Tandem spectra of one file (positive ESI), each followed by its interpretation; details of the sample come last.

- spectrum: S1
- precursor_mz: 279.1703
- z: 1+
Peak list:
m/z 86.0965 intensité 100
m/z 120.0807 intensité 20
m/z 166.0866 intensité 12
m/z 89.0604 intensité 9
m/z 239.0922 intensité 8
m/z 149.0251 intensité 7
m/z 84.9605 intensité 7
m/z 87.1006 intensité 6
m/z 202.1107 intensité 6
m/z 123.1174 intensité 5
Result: [M+H]+ of C15H22N2O3; probably H-Leu-Phe-OH, CC(C)CC(N)C(=O)NC(Cc1ccccc1)C(=O)O or a near isomer. Eluted at 137 s.
Structure candidates for C15H22N2O3 [M+H]+, most likely first: H-Leu-Phe-OH, CC(C)CC(N)C(=O)NC(Cc1ccccc1)C(=O)O (50%); H-Ile-Phe, CCC(C)C(N)C(=O)NC(Cc1ccccc1)C(=O)O (6%); other (44%)
Fragment ions: m/z 166.0866 C9H12NO2+; m/z 123.1174 C9H15+; m/z 120.0807 C8H10N+; m/z 86.0965 C5H12N+

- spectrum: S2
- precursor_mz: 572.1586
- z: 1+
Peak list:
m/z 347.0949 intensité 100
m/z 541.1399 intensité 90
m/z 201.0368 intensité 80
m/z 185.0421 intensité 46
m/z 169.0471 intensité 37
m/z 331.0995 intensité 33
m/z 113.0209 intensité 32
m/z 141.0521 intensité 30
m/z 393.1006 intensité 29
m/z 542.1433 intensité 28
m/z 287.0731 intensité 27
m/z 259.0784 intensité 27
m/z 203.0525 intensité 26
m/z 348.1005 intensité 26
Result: Tentative composition C22H31NNaO15+. Eluted at 128 s.
Fragment ions: m/z 541.1399 C21H28NNaO14+•; m/z 393.1006 C13H22NaO12+; m/z 347.0949 C12H20NaO10+; m/z 331.0995 C12H20NaO9+; m/z 287.0731 C10H16NaO8+; m/z 259.0784 C9H16NaO7+; m/z 203.0525 C6H12NaO6+; m/z 201.0368 C6H10NaO6+; m/z 185.0421 C6H10NaO5+; m/z 169.0471 C6H10NaO4+; m/z 141.0521 C5H10NaO3+; m/z 113.0209 C3H6NaO3+

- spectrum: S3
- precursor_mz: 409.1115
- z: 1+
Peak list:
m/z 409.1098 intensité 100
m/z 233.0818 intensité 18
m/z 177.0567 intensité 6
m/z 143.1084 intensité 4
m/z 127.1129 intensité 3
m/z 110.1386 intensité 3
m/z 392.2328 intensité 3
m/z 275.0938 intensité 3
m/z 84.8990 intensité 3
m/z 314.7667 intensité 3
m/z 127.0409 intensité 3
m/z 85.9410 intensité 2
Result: Ion formula C17H22NaO10+; adduct and structure open. This ion alone may not settle the call. Eluted at 135 s.

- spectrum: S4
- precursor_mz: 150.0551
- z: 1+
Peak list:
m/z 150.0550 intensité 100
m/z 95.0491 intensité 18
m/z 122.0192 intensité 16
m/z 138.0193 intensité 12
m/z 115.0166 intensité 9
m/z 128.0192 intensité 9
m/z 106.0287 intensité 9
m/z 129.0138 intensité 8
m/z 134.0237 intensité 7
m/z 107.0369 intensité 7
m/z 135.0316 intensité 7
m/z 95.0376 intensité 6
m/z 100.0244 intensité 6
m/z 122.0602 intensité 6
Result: Tentative composition C8H8NO2+. Eluted at 127 s.

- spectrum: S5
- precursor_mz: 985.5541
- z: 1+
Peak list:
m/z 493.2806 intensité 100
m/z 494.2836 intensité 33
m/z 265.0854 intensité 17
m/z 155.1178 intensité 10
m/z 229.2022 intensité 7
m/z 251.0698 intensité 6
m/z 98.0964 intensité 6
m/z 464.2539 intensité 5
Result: Tentative composition C56H73N8O8+. Eluted at 132 s.
Fragment ions: m/z 251.0698 C16H11O3+; m/z 229.2022 C11H25N4O+; m/z 155.1178 C8H15N2O+; m/z 98.0964 C6H12N+

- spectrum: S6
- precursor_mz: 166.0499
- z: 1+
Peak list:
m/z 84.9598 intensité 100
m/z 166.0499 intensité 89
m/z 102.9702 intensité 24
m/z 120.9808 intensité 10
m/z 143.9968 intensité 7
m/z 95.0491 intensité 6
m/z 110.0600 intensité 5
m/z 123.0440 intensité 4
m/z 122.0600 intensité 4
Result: Ion formula C8H8NO3+; adduct and structure open. May be an in-source fragment. Some main peaks are unassigned, so the spectrum may be mixed. Eluted at 134 s.

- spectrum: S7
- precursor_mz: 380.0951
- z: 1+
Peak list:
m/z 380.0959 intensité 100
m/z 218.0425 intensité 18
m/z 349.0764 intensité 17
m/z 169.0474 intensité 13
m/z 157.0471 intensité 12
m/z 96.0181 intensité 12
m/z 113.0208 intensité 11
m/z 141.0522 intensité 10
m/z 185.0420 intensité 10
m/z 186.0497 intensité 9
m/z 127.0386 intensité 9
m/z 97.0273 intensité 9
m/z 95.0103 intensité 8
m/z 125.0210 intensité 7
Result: C15H19NNaO9+; most likely C15H19NO9 as [M+Na]+. No structure assigned. Eluted at 126 s.
Structure candidates for C15H19NO9 [M+Na]+, most likely first: CON1C(=O)C(OC2OC(CO)C(O)C(O)C2O)Oc2ccccc21 (45%); other (55%)
Fragment ions: m/z 380.0959 C15H19NNaO9+ (precursor); m/z 349.0764 C14H16NNaO8+•; m/z 218.0425 C9H9NNaO4+; m/z 185.0420 C6H10NaO5+; m/z 169.0474 C6H10NaO4+; m/z 157.0471 C5H10NaO4+; m/z 141.0522 C5H10NaO3+; m/z 127.0386 C6H7O3+; m/z 125.0210 C4H6NaO3+; m/z 113.0208 C3H6NaO3+; m/z 95.0103 C3H4NaO2+

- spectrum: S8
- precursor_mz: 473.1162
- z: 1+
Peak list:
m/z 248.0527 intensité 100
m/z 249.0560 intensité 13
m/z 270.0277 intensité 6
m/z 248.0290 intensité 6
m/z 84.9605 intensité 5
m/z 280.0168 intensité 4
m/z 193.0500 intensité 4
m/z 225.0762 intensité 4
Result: Tentative composition C20H22N2NaO10+. This ion alone may not settle the call. Eluted at 126 s.
Fragment ions: m/z 248.0527 C10H11NNaO5+; m/z 225.0762 C11H13O5+; m/z 193.0500 C10H9O4+

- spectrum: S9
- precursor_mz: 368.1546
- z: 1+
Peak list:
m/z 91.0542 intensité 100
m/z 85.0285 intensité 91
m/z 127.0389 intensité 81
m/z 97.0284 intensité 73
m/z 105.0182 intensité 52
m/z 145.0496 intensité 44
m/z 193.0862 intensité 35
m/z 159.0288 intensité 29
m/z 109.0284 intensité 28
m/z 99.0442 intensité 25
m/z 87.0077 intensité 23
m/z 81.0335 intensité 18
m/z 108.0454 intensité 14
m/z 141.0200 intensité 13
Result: C14H26NO10+; most likely C14H22O10 as [M+NH4]+. No structure assigned. Eluted at 136 s.
Fragment ions: m/z 193.0862 C11H13O3+; m/z 159.0288 C6H7O5+; m/z 145.0496 C6H9O4+; m/z 127.0389 C6H7O3+; m/z 109.0284 C6H5O2+; m/z 105.0182 C3H5O4+; m/z 99.0442 C5H7O2+; m/z 97.0284 C5H5O2+; m/z 91.0542 C7H7+; m/z 87.0077 C3H3O3+; m/z 85.0285 C4H5O2+; m/z 81.0335 C5H5O+

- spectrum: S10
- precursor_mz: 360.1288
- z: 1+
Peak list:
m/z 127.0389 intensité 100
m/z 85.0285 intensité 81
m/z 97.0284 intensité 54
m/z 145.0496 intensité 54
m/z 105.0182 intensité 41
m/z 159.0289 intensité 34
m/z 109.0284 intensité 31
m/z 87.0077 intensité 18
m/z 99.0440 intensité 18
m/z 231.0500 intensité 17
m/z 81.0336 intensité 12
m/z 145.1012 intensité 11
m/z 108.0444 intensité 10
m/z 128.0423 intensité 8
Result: [M+NH4]+ of C15H18O9; probably O=C(O)CC(=O)OCC1OC(Oc2ccccc2)C(O)C(O)C1O or a near isomer. Eluted at 131 s.
Structure candidates for C15H18O9 [M+NH4]+, most likely first: O=C(O)CC(=O)OCC1OC(Oc2ccccc2)C(O)C(O)C1O (72%); other (28%)
Fragment ions: m/z 231.0500 C9H11O7+; m/z 159.0289 C6H7O5+; m/z 145.1012 C11H13+; m/z 145.0496 C6H9O4+; m/z 127.0389 C6H7O3+; m/z 109.0284 C6H5O2+; m/z 105.0182 C3H5O4+; m/z 99.0440 C5H7O2+; m/z 97.0284 C5H5O2+; m/z 87.0077 C3H3O3+; m/z 85.0285 C4H5O2+; m/z 81.0336 C5H5O+

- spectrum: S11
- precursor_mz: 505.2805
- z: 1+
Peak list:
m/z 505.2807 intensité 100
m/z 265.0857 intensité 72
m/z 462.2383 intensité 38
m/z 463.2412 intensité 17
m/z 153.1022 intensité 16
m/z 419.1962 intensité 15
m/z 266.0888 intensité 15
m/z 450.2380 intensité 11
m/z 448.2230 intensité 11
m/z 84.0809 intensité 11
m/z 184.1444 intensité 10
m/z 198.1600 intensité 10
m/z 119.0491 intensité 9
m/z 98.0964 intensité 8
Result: Tentative composition C29H37N4O4+. Eluted at 130 s.
Fragment ions: m/z 505.2807 C29H37N4O4+ (precursor); m/z 462.2383 C27H32N3O4+ loss of C2H5N; m/z 450.2380 C26H32N3O4+ loss of C3H5N; m/z 448.2230 C26H30N3O4+ loss of C3H7N; m/z 419.1962 C25H27N2O4+ loss of C4H10N2; m/z 265.0857 C17H13O3+; m/z 198.1600 C10H20N3O+; m/z 184.1444 C9H18N3O+; m/z 153.1022 C8H13N2O+; m/z 119.0491 C8H7O+; m/z 98.0964 C6H12N+; m/z 84.0809 C5H10N+

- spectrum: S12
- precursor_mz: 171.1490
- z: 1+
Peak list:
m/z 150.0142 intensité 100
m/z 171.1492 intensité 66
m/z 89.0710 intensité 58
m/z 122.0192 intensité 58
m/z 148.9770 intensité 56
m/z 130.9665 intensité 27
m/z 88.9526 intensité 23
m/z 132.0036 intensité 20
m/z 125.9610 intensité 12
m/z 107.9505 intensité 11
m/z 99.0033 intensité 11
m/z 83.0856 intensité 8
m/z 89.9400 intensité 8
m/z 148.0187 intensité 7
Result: Tentative composition C9H19N2O+. This spectrum alone may not be enough to confirm it. Some main peaks are unassigned, so the spectrum may be mixed. Eluted at 134 s.

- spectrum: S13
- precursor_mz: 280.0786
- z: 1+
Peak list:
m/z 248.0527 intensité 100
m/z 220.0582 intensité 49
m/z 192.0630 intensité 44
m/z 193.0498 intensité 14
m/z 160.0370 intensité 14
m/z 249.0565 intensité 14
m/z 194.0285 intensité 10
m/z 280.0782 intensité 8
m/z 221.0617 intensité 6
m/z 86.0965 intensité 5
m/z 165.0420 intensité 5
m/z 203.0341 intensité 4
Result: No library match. Ranked ion formulas (unconfirmed): C9H18N3O3S2+ 0.11. Neutral losses: CH4O to 248.0527, C2H4O2 to 220.0582. Eluted at 129 s.

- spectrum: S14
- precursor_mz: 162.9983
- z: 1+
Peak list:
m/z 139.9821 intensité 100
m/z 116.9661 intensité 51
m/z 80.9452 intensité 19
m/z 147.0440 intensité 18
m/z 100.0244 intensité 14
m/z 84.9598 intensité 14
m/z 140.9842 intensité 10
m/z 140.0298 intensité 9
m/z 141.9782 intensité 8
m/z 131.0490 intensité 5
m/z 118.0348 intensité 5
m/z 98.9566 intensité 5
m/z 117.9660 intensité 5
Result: Likely inorganic or metal-containing ion. Eluted at 139 s.

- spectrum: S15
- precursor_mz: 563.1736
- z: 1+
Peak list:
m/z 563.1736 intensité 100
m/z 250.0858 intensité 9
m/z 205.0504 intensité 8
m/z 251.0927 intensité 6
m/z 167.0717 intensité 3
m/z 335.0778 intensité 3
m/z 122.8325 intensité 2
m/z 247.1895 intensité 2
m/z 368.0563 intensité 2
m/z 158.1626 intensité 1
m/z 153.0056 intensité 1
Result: Ion formula C25H32NaO13+; adduct and structure open. This scan alone may not settle the call. Eluted at 131 s.

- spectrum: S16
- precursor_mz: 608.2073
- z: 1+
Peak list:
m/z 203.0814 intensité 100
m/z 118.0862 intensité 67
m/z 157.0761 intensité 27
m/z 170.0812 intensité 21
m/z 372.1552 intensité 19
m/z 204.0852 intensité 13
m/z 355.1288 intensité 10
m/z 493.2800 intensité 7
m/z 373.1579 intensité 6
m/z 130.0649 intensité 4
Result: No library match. No formula scored well. Low-mass fragments fit 170.0812 C8H12NO3+, 157.0761 C10H9N2+, 118.0862 C5H12NO2+. Eluted at 133 s.

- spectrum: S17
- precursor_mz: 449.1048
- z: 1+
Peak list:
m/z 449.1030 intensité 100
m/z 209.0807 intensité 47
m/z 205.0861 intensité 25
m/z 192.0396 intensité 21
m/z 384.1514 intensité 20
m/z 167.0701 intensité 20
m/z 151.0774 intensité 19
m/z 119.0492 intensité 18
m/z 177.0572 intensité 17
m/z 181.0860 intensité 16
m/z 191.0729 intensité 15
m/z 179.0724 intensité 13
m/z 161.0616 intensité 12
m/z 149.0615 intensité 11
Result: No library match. Ranked ion formulas (unconfirmed): C20H22ClN4O4S+ 0.10. Eluted at 137 s.

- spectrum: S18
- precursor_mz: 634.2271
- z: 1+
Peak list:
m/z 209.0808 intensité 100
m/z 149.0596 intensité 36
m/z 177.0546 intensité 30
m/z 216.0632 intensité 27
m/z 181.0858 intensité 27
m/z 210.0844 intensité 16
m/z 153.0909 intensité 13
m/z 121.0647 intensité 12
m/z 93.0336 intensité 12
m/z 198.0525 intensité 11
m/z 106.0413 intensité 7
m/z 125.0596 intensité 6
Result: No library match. No formula scored well. Low-mass fragments fit 125.0596 C7H9O2+, 121.0647 C8H9O+, 93.0336 C6H5O+. Eluted at 138 s.

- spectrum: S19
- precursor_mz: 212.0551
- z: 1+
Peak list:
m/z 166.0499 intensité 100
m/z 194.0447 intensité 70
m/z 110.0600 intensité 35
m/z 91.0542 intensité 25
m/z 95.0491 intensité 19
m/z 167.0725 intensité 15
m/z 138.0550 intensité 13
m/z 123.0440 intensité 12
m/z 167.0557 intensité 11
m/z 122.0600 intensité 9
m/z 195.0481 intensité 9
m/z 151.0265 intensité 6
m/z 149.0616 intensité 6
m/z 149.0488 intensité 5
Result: Likely DIMBOA, COc1ccc2c(c1)OC(O)C(=O)N2O (C9H9NO5, [M+H]+). Eluted at 135 s.
Structure candidates for C9H9NO5 [M+H]+, most likely first: DIMBOA, COc1ccc2c(c1)OC(O)C(=O)N2O (78%); other (22%)
Fragment ions: m/z 194.0447 C9H8NO4+ loss of H2O; m/z 166.0499 C8H8NO3+ loss of CH2O2; m/z 138.0550 C7H8NO2+ loss of C2H2O3; m/z 123.0440 C7H7O2+ loss of C2H3NO3; m/z 122.0600 C7H8NO+ loss of C2H2O4; m/z 110.0600 C6H8NO+; m/z 95.0491 C6H7O+; m/z 91.0542 C7H7+

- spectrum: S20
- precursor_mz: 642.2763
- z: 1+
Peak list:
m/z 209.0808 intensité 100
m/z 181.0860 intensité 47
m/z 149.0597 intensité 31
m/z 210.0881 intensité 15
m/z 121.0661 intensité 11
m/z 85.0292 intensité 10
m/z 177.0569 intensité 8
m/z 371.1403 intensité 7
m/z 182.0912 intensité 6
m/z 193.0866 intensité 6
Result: C30H44NO14+; most likely C30H40O14 as [M+NH4]+. No structure assigned. Eluted at 133 s.
Fragment ions: m/z 210.0881 C11H14O4+•; m/z 209.0808 C11H13O4+; m/z 193.0866 C11H13O3+; m/z 181.0860 C10H13O3+; m/z 149.0597 C9H9O2+; m/z 85.0292 C4H5O2+

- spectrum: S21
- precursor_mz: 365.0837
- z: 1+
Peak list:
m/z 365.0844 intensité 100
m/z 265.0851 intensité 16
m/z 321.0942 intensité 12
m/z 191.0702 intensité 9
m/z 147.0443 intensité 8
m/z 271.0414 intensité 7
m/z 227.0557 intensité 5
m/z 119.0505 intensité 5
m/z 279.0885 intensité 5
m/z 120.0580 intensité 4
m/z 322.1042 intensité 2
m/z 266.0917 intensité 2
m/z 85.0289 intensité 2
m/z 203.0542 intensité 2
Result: Ion formula C15H18NaO9+; adduct and structure open. Eluted at 132 s.
Fragment ions: m/z 365.0844 C15H18NaO9+ (precursor); m/z 321.0942 C14H18NaO7+ loss of CO2; m/z 271.0414 C9H12NaO8+ loss of C6H6O; m/z 227.0557 C10H11O6+; m/z 203.0542 C8H11O6+; m/z 191.0702 C11H11O3+; m/z 147.0443 C9H7O2+; m/z 85.0289 C4H5O2+

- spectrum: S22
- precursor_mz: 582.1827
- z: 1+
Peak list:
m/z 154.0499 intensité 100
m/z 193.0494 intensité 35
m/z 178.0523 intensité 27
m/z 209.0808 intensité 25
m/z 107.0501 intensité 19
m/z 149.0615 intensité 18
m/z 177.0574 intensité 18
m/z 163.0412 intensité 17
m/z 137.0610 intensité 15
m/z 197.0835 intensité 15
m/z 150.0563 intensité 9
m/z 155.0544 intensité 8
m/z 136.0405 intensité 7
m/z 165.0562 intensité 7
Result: Tentative composition C26H32NO14+. This scan alone may not settle the call. Eluted at 136 s.
Fragment ions: m/z 209.0808 C11H13O4+; m/z 197.0835 C13H11NO+•; m/z 193.0494 C10H9O4+; m/z 177.0574 C13H7N+•; m/z 154.0499 C7H8NO3+; m/z 107.0501 C7H7O+

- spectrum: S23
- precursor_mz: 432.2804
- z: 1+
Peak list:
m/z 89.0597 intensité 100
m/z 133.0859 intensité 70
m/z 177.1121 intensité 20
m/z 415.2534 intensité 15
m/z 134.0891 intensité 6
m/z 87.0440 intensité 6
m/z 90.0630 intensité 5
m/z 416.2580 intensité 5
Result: Likely Nonaethylene glycol, OCCOCCOCCOCCOCCOCCOCCOCCOCCO (C18H38O10, [M+NH4]+). Eluted at 126 s.
Structure candidates for C18H38O10 [M+NH4]+, most likely first: Nonaethylene glycol, OCCOCCOCCOCCOCCOCCOCCOCCOCCO (88%); other (12%)
Fragment ions: m/z 415.2534 C18H39O10+ loss of NH3; m/z 177.1121 C8H17O4+; m/z 133.0859 C6H13O3+; m/z 89.0597 C4H9O2+; m/z 87.0440 C4H7O2+

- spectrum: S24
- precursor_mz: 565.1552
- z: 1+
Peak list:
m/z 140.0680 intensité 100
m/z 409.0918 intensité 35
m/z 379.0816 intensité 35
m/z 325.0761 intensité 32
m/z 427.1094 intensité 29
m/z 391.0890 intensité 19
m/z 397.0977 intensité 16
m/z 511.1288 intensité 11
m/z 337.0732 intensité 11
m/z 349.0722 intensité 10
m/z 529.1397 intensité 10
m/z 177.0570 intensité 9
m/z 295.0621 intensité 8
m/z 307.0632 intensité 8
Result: Ion formula C26H29O14+; adduct and structure open. This scan alone may not settle the call. Some main peaks are unassigned, so the spectrum may be mixed. Eluted at 135 s.

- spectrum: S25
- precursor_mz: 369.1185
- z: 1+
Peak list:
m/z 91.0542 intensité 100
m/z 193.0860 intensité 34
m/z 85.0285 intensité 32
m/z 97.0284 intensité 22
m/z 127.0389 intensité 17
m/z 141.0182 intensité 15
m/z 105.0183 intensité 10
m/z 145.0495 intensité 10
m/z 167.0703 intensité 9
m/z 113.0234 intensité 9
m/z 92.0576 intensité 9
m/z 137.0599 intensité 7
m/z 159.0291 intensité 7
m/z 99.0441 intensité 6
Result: C17H21O9+; most likely C17H20O9 as [M+H]+. No structure assigned. Eluted at 134 s.
Fragment ions: m/z 193.0860 C11H13O3+; m/z 167.0703 C9H11O3+; m/z 159.0291 C6H7O5+; m/z 145.0495 C6H9O4+; m/z 141.0182 C6H5O4+; m/z 137.0599 C8H9O2+; m/z 127.0389 C6H7O3+; m/z 113.0234 C5H5O3+; m/z 105.0183 C3H5O4+; m/z 99.0441 C5H7O2+; m/z 97.0284 C5H5O2+; m/z 91.0542 C7H7+; m/z 85.0285 C4H5O2+

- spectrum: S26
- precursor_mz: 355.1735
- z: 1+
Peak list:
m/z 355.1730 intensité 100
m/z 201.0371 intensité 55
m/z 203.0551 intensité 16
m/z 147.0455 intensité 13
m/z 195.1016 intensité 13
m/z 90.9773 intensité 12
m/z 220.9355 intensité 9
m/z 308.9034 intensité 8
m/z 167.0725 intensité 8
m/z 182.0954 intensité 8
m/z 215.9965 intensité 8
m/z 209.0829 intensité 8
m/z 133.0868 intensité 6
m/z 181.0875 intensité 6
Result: C16H28NaO7+; most likely C16H28O7 as [M+Na]+. No structure assigned. This scan alone may not settle the call. Eluted at 136 s.
Fragment ions: m/z 355.1730 C16H28NaO7+ (precursor); m/z 203.0551 C8H11O6+; m/z 201.0371 C6H10NaO6+; m/z 195.1016 C11H15O3+; m/z 133.0868 C6H13O3+

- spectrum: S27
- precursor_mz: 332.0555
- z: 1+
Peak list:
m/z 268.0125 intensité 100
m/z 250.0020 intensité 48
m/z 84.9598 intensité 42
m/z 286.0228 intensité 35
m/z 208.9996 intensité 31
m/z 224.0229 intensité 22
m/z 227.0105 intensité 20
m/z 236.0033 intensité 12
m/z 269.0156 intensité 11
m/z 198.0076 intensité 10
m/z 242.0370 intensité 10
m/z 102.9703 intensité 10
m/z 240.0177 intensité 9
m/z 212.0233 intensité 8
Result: Likely metal adduct ion. Eluted at 130 s.

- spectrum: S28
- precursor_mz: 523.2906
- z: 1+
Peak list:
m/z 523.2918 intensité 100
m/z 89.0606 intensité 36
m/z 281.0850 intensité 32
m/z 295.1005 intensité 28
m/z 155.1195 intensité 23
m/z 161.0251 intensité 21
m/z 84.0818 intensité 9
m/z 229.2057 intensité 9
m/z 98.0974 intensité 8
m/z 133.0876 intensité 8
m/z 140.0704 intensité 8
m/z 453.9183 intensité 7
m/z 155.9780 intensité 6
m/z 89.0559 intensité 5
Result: Ion formula C29H39N4O5+; adduct and structure open. This scan alone may not settle the call. Eluted at 137 s.

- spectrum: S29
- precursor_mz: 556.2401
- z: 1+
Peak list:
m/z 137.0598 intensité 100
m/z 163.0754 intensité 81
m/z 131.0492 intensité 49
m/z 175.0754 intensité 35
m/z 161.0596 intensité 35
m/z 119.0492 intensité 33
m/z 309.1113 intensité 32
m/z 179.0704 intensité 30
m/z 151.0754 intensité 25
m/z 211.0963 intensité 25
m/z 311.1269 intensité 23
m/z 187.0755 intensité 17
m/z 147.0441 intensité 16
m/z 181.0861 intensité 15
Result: [M+NH4]+ of C26H34O12; a weak lead is COc1cc(C(OC2OC(CO)C(O)C(O)C2O)C(CO)Oc2ccc(C=CCO)cc2OC)ccc1O or something close to it. Eluted at 135 s.
Structure candidates for C26H34O12 [M+NH4]+, most likely first: Citrusin A, COc1cc(C=CCO)ccc1OC(CO)C(O)c1ccc(OC2OC(CO)C(O)C(O)C2O)c(OC)c1 (30%); COc1ccc(C(OC2OC(CO)C(O)C(O)C2O)C(CO)Oc2ccc(C=CCO)cc2OC)cc1O (13%); COc1cc(C(OC2OC(CO)C(O)C(O)C2O)C(CO)Oc2ccc(C=CCO)cc2OC)ccc1O (11%); COc1cc(C(O)C(CO)Oc2ccc(C=CCOC3OC(CO)C(O)C(O)C3O)cc2OC)ccc1O (7%); COc1cc(C(O)C(COC2OC(CO)C(O)C(O)C2O)Oc2ccc(C=CCO)cc2OC)ccc1O (7%); other (32%)
Fragment ions: m/z 211.0963 C11H15O4+; m/z 187.0755 C12H11O2+; m/z 181.0861 C10H13O3+; m/z 179.0704 C10H11O3+; m/z 175.0754 C11H11O2+; m/z 163.0754 C10H11O2+; m/z 161.0596 C10H9O2+; m/z 151.0754 C9H11O2+; m/z 147.0441 C9H7O2+; m/z 137.0598 C8H9O2+; m/z 131.0492 C9H7O+; m/z 119.0492 C8H7O+

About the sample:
Source: Zea mays with Bacillus subtilis
Instrument: Q-Exactive
Study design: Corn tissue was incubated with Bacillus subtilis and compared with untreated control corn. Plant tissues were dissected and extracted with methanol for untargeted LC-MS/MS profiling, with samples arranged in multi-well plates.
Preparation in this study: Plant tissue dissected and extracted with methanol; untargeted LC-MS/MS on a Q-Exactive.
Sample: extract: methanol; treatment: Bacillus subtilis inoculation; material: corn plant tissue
Project: Corn-Bacillus Interaction V
